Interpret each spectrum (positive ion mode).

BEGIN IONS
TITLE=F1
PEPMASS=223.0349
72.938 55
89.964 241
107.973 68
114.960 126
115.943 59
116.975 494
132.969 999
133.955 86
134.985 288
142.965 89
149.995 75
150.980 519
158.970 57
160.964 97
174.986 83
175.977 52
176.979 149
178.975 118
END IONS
Likely inorganic or metal-containing ion. It comes off at 747 s.

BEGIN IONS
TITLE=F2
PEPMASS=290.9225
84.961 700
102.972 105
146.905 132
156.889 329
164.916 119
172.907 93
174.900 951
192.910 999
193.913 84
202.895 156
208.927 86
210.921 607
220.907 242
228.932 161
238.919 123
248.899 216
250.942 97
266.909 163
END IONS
Likely inorganic or metal-containing ion. It comes off at 750 s.

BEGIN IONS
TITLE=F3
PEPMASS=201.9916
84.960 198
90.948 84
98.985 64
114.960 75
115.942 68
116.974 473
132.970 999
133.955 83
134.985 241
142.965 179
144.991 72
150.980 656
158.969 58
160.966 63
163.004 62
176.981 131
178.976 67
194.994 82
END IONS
Likely inorganic or metal-containing ion. It comes off at 750 s.

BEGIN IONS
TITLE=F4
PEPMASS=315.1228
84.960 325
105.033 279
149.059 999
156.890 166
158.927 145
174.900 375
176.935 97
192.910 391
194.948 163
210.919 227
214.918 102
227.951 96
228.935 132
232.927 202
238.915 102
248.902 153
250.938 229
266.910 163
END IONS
Likely Diethylene glycol dibenzoate, O=C(OCCOCCOC(=O)c1ccccc1)c1ccccc1 (C18H18O5, [M+H]+). Much of the strong signal is not assigned to this ion. It comes off at 751 s.

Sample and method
Species: Homo sapiens
Acquired on: impact
Study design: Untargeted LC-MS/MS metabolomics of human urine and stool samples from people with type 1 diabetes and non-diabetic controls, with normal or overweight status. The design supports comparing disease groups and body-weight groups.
Clinical group: type 1 diabetes
Material: Urine
Method: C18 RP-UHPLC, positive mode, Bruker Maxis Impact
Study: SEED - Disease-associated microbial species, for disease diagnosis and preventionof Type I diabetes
